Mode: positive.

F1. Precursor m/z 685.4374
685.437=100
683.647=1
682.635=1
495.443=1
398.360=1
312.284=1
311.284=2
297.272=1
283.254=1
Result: Ion formula probably C37H67O7P2+. A better scan would help confirm this. Retention 434 s.

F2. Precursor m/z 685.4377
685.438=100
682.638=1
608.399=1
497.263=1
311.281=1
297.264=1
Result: Ion formula probably C37H67O7P2+. A better scan would help confirm this. Retention 436 s.

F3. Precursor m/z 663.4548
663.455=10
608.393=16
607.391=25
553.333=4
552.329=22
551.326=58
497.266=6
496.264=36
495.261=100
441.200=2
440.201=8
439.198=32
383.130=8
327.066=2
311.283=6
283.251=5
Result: Ion formula C42H64O4P+; adduct and structure open. A better scan would help confirm this. Retention 438 s.

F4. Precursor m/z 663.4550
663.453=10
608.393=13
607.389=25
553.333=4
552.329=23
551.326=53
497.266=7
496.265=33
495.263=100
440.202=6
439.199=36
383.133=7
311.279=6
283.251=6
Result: Ion formula C42H64O4P+; adduct and structure open. A better scan would help confirm this. Retention 441 s.

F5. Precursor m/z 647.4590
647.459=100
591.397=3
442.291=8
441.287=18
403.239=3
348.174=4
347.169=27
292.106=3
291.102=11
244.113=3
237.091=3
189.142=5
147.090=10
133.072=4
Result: Ion formula C42H64O3P+; adduct and structure open. A better scan would help confirm this. Retention 456 s.

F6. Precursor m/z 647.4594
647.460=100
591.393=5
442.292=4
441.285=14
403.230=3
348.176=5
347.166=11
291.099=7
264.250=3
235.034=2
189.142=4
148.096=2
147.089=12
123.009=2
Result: Ion formula C42H64O3P+; adduct and structure open. A better scan would help confirm this. Retention 458 s.

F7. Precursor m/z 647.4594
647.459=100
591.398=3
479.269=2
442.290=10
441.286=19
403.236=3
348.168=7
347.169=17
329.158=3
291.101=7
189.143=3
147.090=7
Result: Ion formula C42H64O3P+; adduct and structure open. A better scan would help confirm this. Retention 459 s.

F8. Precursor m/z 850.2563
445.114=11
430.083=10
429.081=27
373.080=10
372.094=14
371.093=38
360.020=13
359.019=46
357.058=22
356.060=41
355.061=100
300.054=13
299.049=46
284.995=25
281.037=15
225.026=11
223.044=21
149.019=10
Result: Ion formula probably C42H44NO18+. This ion alone may not settle the call. Estimated probability 0.76. Retention 459 s.
Peak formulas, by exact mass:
223.044 C7H11O8+
225.026 C9H7NO6+•
281.037 C8H11NO10+•
373.080 C18H15NO8+•
429.081 C21H17O10+
445.114 C22H21O10+

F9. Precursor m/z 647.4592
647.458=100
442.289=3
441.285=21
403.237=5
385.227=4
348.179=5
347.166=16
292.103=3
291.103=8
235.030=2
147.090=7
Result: Ion formula C42H64O3P+; adduct and structure open. A better scan would help confirm this. Retention 461 s.

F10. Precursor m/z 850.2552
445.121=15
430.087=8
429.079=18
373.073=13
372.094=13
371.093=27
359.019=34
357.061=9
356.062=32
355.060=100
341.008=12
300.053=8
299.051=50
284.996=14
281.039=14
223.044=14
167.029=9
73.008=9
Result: Ion formula probably C42H44NO18+. This ion alone may not settle the call. Estimated probability 0.74. Retention 461 s.
Peak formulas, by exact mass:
223.044 C7H11O8+
284.996 C6H7NO12+•
371.093 C23H15O5+
445.121 C18H23NO12+•

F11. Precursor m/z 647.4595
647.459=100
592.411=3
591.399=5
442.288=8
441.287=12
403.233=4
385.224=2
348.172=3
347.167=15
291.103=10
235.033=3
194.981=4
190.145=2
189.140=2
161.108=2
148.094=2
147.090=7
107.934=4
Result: Ion formula C42H64O3P+; adduct and structure open. A better scan would help confirm this. Retention 462 s.

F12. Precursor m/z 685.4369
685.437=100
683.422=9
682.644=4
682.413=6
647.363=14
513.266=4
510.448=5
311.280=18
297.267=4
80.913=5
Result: Ion formula C42H63NaO4P+; adduct and structure open. This ion alone may not settle the call. Retention 469 s.

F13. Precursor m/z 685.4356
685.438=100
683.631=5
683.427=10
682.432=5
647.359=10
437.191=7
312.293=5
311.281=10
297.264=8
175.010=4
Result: Ion formula C42H63NaO4P+; adduct and structure open. This ion alone may not settle the call. Retention 470 s.

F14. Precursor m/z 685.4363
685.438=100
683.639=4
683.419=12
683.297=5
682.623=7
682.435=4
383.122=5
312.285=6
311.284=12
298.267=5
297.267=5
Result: Ion formula C42H63NaO4P+; adduct and structure open. This ion alone may not settle the call. Retention 474 s.

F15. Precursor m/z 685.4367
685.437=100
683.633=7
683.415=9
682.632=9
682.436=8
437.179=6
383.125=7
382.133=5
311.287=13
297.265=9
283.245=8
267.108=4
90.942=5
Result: Ion formula C42H63NaO4P+; adduct and structure open. This ion alone may not settle the call. Retention 476 s.

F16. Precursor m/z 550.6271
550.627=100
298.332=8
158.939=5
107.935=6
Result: Likely inorganic or metal-containing ion. A better scan would help confirm this. Estimated probability 0.78. Retention 492 s.

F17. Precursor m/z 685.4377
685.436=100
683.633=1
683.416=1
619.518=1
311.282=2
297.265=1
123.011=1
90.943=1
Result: Ion formula C42H63NaO4P+; adduct and structure open. This ion alone may not settle the call. Retention 495 s.

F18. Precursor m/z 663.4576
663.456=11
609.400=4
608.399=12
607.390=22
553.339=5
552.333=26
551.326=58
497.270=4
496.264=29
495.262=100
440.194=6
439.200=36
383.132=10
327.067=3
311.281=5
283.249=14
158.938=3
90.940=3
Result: Ion formula C42H64O4P+; adduct and structure open. A better scan would help confirm this. Retention 497 s.

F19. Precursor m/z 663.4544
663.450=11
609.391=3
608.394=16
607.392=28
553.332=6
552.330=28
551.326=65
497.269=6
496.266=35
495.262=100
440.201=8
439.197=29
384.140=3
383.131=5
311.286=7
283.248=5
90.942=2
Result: Ion formula C42H64O4P+; adduct and structure open. A better scan would help confirm this. Retention 498 s.

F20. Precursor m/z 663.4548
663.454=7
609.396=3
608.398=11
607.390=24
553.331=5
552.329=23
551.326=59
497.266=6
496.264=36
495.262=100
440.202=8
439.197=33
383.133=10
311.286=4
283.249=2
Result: Ion formula C42H64O4P+; adduct and structure open. A better scan would help confirm this. Retention 500 s.

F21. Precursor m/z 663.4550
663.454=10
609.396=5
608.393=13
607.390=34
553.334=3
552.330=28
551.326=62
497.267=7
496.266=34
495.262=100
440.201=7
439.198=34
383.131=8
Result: Ion formula C42H64O4P+; adduct and structure open. A better scan would help confirm this. Retention 501 s.

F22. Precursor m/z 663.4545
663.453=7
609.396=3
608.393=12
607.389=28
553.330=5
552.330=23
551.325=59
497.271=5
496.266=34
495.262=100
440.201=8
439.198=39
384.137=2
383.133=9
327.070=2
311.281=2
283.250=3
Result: Ion formula C42H64O4P+; adduct and structure open. A better scan would help confirm this. Retention 503 s.

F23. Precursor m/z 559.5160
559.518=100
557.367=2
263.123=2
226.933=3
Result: Likely inorganic or metal-containing ion. A better scan would help confirm this. Estimated probability 0.78. Retention 514 s.

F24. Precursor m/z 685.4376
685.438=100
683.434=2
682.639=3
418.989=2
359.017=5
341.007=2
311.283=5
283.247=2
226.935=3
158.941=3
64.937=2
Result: Ion formula C42H63NaO4P+; adduct and structure open. This ion alone may not settle the call. Retention 532 s.

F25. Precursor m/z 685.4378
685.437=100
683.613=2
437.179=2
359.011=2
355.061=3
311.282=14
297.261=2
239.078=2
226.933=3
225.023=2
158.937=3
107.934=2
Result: Ion formula C42H63NaO4P+; adduct and structure open. This ion alone may not settle the call. Retention 534 s.

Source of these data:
Sample origin: Staphylococcus sp.
Mass spectrometer: impact HD
Extract: SPE HLB, 100% MeOH elution
Medium: TSB
Material: culture extract of skin isolate
Setting: human skin isolate
Title: Human Skin Microbiome Isolates
MassIVE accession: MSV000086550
